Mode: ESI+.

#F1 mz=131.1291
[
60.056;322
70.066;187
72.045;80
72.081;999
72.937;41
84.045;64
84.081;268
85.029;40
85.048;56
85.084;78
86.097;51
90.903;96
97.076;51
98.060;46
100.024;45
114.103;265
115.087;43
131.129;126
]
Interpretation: Likely Agmatine, N=C(N)NCCCCN (C5H14N4, [M+H]+). Class: Organonitrogen compounds. Estimated probability 0.87. RT 18 s.
Chance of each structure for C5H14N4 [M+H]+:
  Agmatine, N=C(N)NCCCCN, p=87%
  not listed, p=13%
Fragment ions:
  70.066 C4H8N+ (loss of CH7N3)
  72.081 C4H10N+ (loss of CH5N3)
  114.103 C5H12N3+ (loss of NH3)
  131.129 C5H15N4+ precursor

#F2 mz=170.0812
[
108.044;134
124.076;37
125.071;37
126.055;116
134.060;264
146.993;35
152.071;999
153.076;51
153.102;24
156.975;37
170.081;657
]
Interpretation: Likely pyridoxine, Cc1ncc(CO)c(CO)c1O (C8H11NO3, [M+H]+). Estimated probability 0.80. RT 18 s.
Chance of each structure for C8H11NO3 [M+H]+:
  pyridoxine, Cc1ncc(CO)c(CO)c1O, p=80%
  not listed, p=20%
Fragment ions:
  108.044 C6H6NO+ (loss of C2H6O2)
  126.055 C6H8NO2+ (loss of C2H4O)
  134.060 C8H8NO+ (loss of 2 H2O)
  152.071 C8H10NO2+ (loss of H2O)
  170.081 C8H12NO3+ precursor

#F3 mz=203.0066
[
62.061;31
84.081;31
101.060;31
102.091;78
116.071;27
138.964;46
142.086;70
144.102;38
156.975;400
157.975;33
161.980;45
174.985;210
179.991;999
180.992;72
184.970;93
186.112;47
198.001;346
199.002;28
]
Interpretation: Reads as inorganic or metal-containing ion. This scan alone may not settle the call. Estimated probability 0.78. RT 18 s.

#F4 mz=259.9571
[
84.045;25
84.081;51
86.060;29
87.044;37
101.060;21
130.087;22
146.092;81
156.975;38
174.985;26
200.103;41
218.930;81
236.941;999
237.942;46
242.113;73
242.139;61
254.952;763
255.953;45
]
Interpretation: Formula: undetermined. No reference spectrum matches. RT 19 s.

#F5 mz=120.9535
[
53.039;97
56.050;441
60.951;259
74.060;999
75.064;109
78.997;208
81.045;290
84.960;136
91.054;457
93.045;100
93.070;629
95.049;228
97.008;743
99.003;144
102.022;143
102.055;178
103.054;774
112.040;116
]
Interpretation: Formula: undetermined. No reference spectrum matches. RT 20 s.

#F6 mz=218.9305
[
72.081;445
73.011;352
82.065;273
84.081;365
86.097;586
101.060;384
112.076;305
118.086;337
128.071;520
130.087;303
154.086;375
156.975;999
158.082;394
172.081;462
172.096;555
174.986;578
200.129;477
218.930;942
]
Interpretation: Formula: undetermined. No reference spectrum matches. RT 20 s.

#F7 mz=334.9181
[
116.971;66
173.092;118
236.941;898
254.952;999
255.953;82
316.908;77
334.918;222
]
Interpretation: Reads as inorganic or metal-containing ion. Estimated probability 0.80. RT 20 s.

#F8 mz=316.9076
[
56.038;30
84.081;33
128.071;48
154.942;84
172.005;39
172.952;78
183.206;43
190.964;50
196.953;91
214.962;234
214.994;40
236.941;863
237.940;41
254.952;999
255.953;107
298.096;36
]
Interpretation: Reads as inorganic or metal-containing ion. Estimated probability 0.80. RT 20 s.

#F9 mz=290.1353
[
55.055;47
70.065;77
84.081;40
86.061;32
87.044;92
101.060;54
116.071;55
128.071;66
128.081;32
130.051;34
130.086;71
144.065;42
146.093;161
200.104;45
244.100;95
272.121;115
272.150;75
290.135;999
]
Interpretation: Fragments with one fitting formula: 146.093 C5H12N3O2+, 144.065 C6H10NO3+, 130.086 C6H12NO2+, 128.071 C6H10NO2+, 116.071 C5H10NO2+, 101.060 C5H9O2+, 87.044 C4H7O2+, 84.081 C5H10N+, 70.065 C4H8N+. Often a marker: 84.081 (lysine or pipecolate immonium), 70.065 (proline immonium); isomers are possible. Formula: undetermined. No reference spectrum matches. RT 21 s.

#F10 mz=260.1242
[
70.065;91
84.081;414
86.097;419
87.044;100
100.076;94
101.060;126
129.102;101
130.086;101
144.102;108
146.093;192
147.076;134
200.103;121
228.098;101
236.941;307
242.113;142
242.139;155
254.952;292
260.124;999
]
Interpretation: Ion C10H18N3O5+, likely [M+H]+ of C10H17N3O5; structure open. Estimated probability 0.86. RT 22 s.
Fragment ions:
  70.065 C4H8N+
  84.081 C5H10N+
  86.097 C5H12N+
  87.044 C4H7O2+
  100.076 C5H10NO+
  101.060 C5H9O2+
  129.102 C6H13N2O+
  130.086 C6H12NO2+
  144.102 C7H14NO2+
  146.093 C5H12N3O2+
  147.076 C5H11N2O3+
  200.103 C8H14N3O3+ (loss of C2H4O2)
  228.098 C9H14N3O4+ (loss of CH4O)
  242.113 C10H16N3O4+ (loss of H2O)
  260.124 C10H18N3O5+ precursor

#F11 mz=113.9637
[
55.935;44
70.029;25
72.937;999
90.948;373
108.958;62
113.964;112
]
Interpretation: Likely iron adduct ion: FeC2H4NO+. Estimated probability 0.97. RT 23 s.

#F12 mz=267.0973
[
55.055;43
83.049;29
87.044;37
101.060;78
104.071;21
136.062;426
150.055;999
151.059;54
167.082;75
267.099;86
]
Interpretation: Fragments with one fitting formula: 167.082 C8H11N2O2+, 136.062 C5H6N5+, 101.060 C5H9O2+. Often a marker: 136.062 (protonated adenine); isomers are possible. Formula: undetermined. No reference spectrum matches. RT 24 s.

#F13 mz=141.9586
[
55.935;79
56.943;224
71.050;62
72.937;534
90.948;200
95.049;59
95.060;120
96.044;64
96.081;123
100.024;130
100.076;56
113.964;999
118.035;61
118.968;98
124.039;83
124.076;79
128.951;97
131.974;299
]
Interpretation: Likely iron adduct ion: FeC3H4NO2+. Estimated probability 0.97. RT 24 s.

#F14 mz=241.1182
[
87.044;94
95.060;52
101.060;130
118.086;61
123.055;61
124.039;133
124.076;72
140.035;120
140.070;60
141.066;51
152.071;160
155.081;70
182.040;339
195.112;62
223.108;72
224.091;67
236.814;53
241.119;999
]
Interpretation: Tentative composition C11H17N2O4+. Estimated probability 0.82. RT 24 s.
Fragment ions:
  87.044 C4H7O2+
  95.060 C5H7N2+
  101.060 C5H9O2+
  118.086 C5H12NO2+
  123.055 C6H7N2O+
  124.039 C6H6NO2+
  124.076 C7H10NO+
  140.035 C6H6NO3+
  140.070 C7H10NO2+
  141.066 C6H9N2O2+
  152.071 C8H10NO2+ (loss of C3H7NO2)
  155.081 C7H11N2O2+ (loss of C4H6O2)
  223.108 C11H15N2O3+ (loss of H2O)
  224.091 C11H14NO4+ (loss of NH3)
  241.119 C11H17N2O4+ precursor

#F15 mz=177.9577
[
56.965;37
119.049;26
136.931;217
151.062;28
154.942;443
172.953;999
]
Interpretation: Reads as inorganic or metal-containing ion. Estimated probability 0.80. RT 25 s.

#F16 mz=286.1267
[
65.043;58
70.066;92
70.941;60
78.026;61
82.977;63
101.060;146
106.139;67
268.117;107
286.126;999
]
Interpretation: Ion formula C11H21NNaO6+; adduct and structure open. This scan alone may not settle the call. RT 25 s.

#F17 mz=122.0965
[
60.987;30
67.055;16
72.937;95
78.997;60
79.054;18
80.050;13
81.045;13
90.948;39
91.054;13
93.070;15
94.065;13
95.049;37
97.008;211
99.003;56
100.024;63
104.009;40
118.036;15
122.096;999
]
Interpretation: Ion formula C8H12N+; adduct and structure open. This scan alone may not settle the call. RT 26 s.

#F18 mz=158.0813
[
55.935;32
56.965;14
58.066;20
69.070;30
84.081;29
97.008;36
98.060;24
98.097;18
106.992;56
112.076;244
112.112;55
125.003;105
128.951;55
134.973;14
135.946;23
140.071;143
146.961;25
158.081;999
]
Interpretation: Ion C7H12NO3+, likely [M+H]+ of C7H11NO3; structure open. Estimated probability 0.83. RT 27 s.
Fragment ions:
  58.066 C3H8N+
  69.070 C5H9+ (loss of C2H3NO3)
  84.081 C5H10N+ (loss of C2H2O3)
  98.060 C5H8NO+ (loss of C2H4O2)
  112.076 C6H10NO+ (loss of CH2O2)
  140.071 C7H10NO2+ (loss of H2O)
  158.081 C7H12NO3+ precursor

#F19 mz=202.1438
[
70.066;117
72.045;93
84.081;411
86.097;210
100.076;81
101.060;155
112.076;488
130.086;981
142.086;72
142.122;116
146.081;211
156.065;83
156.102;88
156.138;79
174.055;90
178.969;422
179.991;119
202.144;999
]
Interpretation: Ion C10H20NO3+, likely [M+H]+ of C10H19NO3; structure open. Estimated probability 0.83. RT 27 s.
Chance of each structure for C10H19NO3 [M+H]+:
  CC(=O)CC(C)NC(C(=O)O)C(C)C, p=30%
  not listed, p=70%
Fragment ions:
  70.066 C4H8N+
  72.045 C3H6NO+
  84.081 C5H10N+
  86.097 C5H12N+
  100.076 C5H10NO+
  101.060 C5H9O2+
  112.076 C6H10NO+ (loss of C4H10O2)
  130.086 C6H12NO2+ (loss of C4H8O)
  142.086 C7H12NO2+ (loss of C3H8O)
  142.122 C8H16NO+ (loss of C2H4O2)
  146.081 C6H12NO3+ (loss of C4H8)
  156.102 C8H14NO2+ (loss of C2H6O)
  156.138 C9H18NO+ (loss of CH2O2)
  202.144 C10H20NO3+ precursor

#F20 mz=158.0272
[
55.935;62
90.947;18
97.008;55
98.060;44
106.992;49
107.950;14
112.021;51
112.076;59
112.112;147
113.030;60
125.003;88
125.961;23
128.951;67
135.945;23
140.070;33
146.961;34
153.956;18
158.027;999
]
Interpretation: Tentative composition C6H8NO2S+. This spectrum alone may not be enough to confirm it. RT 33 s.

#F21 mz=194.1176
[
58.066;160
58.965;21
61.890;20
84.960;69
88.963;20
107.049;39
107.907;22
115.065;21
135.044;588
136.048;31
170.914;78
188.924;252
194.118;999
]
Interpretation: Tentatively (4-carboxyphenyl)methyl-trimethylazanium, C[N+](C)(C)Cc1ccc(C(=O)O)cc1 (C11H16NO2, [M]+). Estimated probability 0.67. RT 33 s.
Chance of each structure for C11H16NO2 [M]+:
  (4-carboxyphenyl)methyl-trimethylazanium, C[N+](C)(C)Cc1ccc(C(=O)O)cc1, p=67%
  (3-carboxyphenyl)methyl-trimethylazanium, C[N+](C)(C)Cc1cccc(C(=O)O)c1, p=3%
  not listed, p=30%
Fragment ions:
  58.066 C3H8N+
  107.049 C7H7O+ (loss of C4H9NO)
  135.044 C8H7O2+ (loss of C3H9N)
  194.118 C11H16NO2+ precursor

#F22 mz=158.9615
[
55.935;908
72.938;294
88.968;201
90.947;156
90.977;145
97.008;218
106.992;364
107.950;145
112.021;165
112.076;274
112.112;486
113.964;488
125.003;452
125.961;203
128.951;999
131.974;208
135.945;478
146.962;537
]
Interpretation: Reads as inorganic or metal-containing ion. Estimated probability 0.80. RT 35 s.

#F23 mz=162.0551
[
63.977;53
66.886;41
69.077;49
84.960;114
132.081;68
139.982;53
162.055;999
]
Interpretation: Tentative composition C9H8NO2+. RT 36 s.

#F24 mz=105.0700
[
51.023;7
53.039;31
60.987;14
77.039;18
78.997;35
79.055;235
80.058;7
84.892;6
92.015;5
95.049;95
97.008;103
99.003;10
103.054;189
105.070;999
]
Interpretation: Ion formula C8H9+; adduct and structure open. RT 37 s.

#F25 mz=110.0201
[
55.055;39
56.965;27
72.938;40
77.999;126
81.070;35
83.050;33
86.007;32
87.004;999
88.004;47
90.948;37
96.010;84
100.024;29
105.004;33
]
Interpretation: Likely magnesium adduct ion: MgC2H4N3O+. This scan alone may not settle the call. Estimated probability 0.89. RT 41 s.

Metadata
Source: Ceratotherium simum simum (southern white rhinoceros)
MS platform: Q Exactive
Preparation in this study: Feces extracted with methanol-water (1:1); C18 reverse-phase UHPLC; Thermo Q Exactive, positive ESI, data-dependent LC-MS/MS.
Sample metadata: health: healthy; method: C18 reverse phase, positive ESI, Q Exactive; sex: female; latitude and longitude as deposited: 32.88 N, 117.23 W; material: feces; extract: methanol-water (1:1); setting: zoo
Data set: SD Zoo - Rhino fecal samples 2019
Tags: Rhino, fecal
Accession: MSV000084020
